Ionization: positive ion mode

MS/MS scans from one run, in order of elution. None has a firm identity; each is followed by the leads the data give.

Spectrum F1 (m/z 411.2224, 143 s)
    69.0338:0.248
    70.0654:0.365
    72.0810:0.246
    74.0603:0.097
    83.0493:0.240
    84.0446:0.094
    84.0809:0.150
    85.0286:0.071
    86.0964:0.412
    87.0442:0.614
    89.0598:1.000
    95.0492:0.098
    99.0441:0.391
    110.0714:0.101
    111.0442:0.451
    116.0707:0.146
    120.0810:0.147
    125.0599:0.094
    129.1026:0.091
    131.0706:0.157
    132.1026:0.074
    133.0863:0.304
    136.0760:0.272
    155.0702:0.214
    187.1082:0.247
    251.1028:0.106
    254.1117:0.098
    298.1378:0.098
Fragments with one fitting formula: 136.0760 C8H10NO+, 133.0863 C6H13O3+, 111.0442 C6H7O2+, 99.0441 C5H7O2+, 89.0598 C4H9O2+, 87.0442 C4H7O2+, 86.0964 C5H12N+, 70.0654 C4H8N+. No confident formula. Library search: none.

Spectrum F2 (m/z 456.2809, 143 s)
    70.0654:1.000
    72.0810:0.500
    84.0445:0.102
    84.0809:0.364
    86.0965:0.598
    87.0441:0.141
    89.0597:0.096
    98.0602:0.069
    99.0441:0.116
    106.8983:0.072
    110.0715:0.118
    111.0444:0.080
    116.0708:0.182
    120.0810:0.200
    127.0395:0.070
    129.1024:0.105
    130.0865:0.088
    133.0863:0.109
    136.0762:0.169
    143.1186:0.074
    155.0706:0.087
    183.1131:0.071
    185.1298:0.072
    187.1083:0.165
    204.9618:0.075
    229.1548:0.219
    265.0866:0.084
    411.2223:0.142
Mass differences fit C2H7N to 411.2223. Fragments with one fitting formula: 136.0762 C8H10NO+, 120.0810 C8H10N+, 116.0708 C5H10NO2+, 87.0441 C4H7O2+, 86.0965 C5H12N+, 84.0809 C5H10N+, 72.0810 C4H10N+, 70.0654 C4H8N+. No confident formula. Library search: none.

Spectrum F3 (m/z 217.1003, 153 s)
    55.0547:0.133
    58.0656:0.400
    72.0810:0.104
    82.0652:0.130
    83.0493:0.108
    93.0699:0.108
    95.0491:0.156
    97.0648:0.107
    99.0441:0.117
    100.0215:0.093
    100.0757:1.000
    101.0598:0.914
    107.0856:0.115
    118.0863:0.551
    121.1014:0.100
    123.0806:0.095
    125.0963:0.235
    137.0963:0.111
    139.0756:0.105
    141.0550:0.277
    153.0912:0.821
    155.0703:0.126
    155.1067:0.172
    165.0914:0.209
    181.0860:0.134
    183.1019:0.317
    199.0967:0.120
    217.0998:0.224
Fragments with one fitting formula: 155.1067 C9H15O2+, 125.0963 C8H13O+, 118.0863 C5H12NO2+, 101.0598 C5H9O2+, 100.0757 C5H10NO+, 95.0491 C6H7O+, 58.0656 C3H8N+, 55.0547 C4H7+. Ranked ion formulas (unconfirmed): C9H17N2O2S+, score 0.25. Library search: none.

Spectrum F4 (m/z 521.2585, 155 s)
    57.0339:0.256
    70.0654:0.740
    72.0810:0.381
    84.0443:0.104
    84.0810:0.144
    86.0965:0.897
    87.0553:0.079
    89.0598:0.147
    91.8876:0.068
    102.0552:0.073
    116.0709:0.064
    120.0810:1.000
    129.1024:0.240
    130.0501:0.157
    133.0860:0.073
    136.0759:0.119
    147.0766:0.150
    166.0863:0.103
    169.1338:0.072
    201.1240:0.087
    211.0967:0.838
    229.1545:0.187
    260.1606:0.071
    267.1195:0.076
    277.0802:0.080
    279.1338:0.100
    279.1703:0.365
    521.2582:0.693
Fragments with one fitting formula: 147.0766 C5H11N2O3+, 130.0501 C5H8NO3+, 129.1024 C6H13N2O+, 120.0810 C8H10N+, 86.0965 C5H12N+, 72.0810 C4H10N+, 70.0654 C4H8N+, 57.0339 C3H5O+. No confident formula. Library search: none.

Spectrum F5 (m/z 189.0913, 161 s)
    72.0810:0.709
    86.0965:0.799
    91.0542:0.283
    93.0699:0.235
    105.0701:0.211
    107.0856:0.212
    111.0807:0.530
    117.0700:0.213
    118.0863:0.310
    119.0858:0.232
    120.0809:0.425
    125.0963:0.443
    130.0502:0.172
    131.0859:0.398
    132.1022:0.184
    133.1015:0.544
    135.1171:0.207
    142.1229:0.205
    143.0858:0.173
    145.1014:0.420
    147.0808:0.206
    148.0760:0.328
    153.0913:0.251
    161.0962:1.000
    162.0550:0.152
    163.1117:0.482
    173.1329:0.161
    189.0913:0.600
Mass differences fit CO to 161.0962, C2H2O to 147.0808, CO2 to 145.1014, CH2O2 to 143.0858. Fragments with one fitting formula: 145.1014 C11H13+, 133.1015 C10H13+, 131.0859 C10H11+, 125.0963 C8H13O+, 120.0809 C8H10N+, 111.0807 C7H11O+, 86.0965 C5H12N+, 72.0810 C4H10N+. No confident formula. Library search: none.

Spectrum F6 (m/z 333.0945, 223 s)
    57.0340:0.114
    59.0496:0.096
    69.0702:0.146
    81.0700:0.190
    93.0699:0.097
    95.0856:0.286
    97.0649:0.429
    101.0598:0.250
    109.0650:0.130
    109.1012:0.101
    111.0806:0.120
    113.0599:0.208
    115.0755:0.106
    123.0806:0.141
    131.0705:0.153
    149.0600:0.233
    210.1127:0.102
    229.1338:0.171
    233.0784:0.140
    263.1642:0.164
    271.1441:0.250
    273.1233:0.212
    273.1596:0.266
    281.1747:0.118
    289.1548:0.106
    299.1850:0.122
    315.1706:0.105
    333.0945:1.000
Ion formula probably C15H18NaO7+. Another ion of the same compound would help confirm this. (p = 0.51)

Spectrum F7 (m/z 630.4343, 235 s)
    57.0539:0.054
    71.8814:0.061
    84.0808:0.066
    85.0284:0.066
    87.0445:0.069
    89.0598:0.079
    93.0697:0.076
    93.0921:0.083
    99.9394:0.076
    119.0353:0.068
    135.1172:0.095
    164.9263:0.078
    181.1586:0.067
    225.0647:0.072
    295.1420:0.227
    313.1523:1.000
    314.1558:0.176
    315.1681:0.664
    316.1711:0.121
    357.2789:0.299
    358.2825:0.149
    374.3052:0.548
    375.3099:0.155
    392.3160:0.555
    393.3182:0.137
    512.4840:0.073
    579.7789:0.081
Fragments with one fitting formula: 135.1172 C10H15+, 119.0353 C5H3N4+, 93.0697 C7H9+, 89.0598 C4H9O2+, 87.0445 C4H7O2+, 85.0284 C4H5O2+, 84.0808 C5H10N+. No confident formula. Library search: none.

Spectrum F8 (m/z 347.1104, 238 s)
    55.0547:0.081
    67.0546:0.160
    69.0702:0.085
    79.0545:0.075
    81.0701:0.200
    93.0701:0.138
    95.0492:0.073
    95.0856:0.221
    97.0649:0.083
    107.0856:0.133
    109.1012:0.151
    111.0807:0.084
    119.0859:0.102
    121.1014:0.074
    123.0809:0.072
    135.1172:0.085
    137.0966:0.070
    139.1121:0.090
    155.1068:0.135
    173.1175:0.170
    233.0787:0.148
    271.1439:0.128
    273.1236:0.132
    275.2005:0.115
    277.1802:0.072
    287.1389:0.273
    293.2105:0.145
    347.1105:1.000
C16H20NaO7+; most likely C16H20O7 as [M+Na]+. No structure assigned. Another ion of the same compound would help confirm this. (p = 0.88)
